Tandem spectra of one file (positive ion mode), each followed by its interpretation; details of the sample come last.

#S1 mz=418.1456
108.0444  0.047 [C6H6NO+]
182.0811  1.000 [C9H12NO3+]
183.0846  0.092
What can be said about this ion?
Best ion formula, uncertain: C16H24N3O10+. Elutes at 3.9 min. Energy setting: 35.

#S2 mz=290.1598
60.0808  0.349 [C3H10N+]
85.0284  1.000 [C4H5O2+]
86.0317  0.045
101.0597  0.198 [C5H9O2+ (C8H15NO4 lost)]
103.0390  0.056 [C4H7O3+ (C9H17NO3 lost)]
129.0546  0.475 [C6H9O3+ (C7H15NO3 lost)]
130.0579  0.026
144.1016  0.076 [C7H14NO2+ (C6H10O4 lost)]
185.0809  0.048 [C9H13O4+ (C4H11NO2 lost)]
213.0758  0.517 [C10H13O5+ (C3H11NO lost)]
214.0791  0.051
231.0864  0.252 [C10H15O6+ (C3H9N lost)]
232.0900  0.030
290.1599  0.832 [precursor]
Best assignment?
Tentatively the lipid CAR 6:1;O2 (C13H23NO6, [M+H]+). Elutes at 3.9 min. Energy setting: 35.

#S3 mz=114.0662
44.0495  0.121 [C2H6N+ (C2H2N2O lost)]
70.0651  0.010
86.0713  0.061 [C3H8N3+ (CO lost)]
114.0661  1.000 [precursor]
What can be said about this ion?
C4H8N3O+; most likely C4H7N3O as [M+H]+. No structure assigned. Elutes at 3.9 min. Energy setting: 35.
Chance of each structure for C4H7N3O [M+H]+: Creatinine, CN1CC(=O)NC1=N: 0.36 | none of these: 0.64

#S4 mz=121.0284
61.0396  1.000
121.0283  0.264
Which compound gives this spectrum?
Best ion formula, uncertain: C7H5O2+. This scan alone may not settle the call. Some main peaks are unassigned, so the spectrum may be mixed. Elutes at 3.9 min. Energy setting: 35.

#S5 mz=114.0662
44.0495  0.108 [C2H6N+ (C2H2N2O lost)]
70.0650  0.007
86.0713  0.067 [C3H8N3+ (CO lost)]
114.0661  1.000 [precursor]
Identity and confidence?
C4H8N3O+; most likely C4H7N3O as [M+H]+. No structure assigned. Elutes at 3.9 min. Energy setting: 35.
Chance of each structure for C4H7N3O [M+H]+: Creatinine, CN1CC(=O)NC1=N: 0.36 | none of these: 0.64

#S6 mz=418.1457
108.0443  0.047 [C6H6NO+]
182.0810  1.000 [C9H12NO3+]
183.0845  0.097
Annotation?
Best ion formula, uncertain: C16H24N3O10+. Elutes at 3.9 min. Energy setting: 35.

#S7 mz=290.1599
60.0807  0.285 [C3H10N+]
85.0284  1.000 [C4H5O2+]
86.0317  0.039
101.0597  0.294 [C5H9O2+ (C8H15NO4 lost)]
103.0390  0.049 [C4H7O3+ (C9H17NO3 lost)]
129.0545  0.411 [C6H9O3+ (C7H15NO3 lost)]
130.0581  0.026
144.1016  0.078 [C7H14NO2+ (C6H10O4 lost)]
185.0808  0.096 [C9H13O4+ (C4H11NO2 lost)]
213.0757  0.451 [C10H13O5+ (C3H11NO lost)]
214.0792  0.049
231.0864  0.238 [C10H15O6+ (C3H9N lost)]
232.0899  0.022
290.1598  0.752 [precursor]
What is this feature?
Tentatively the lipid CAR 6:1;O2 (C13H23NO6, [M+H]+). Elutes at 4.0 min. Energy setting: 35.

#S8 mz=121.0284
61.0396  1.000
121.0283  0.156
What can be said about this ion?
Best ion formula, uncertain: C7H5O2+. This scan alone may not settle the call. Some main peaks are unassigned, so the spectrum may be mixed. Elutes at 4.0 min. Energy setting: 35.

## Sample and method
Mass spectrometer: Thermo Orbitrap Exploris 480
Study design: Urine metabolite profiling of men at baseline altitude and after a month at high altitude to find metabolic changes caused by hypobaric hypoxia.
Sample: run type: pooled QC; chromatography: Reversed phase; ACQUITY UPLC HSS C18 (100 x 2.1mm,1.8um); material: Urine
Study: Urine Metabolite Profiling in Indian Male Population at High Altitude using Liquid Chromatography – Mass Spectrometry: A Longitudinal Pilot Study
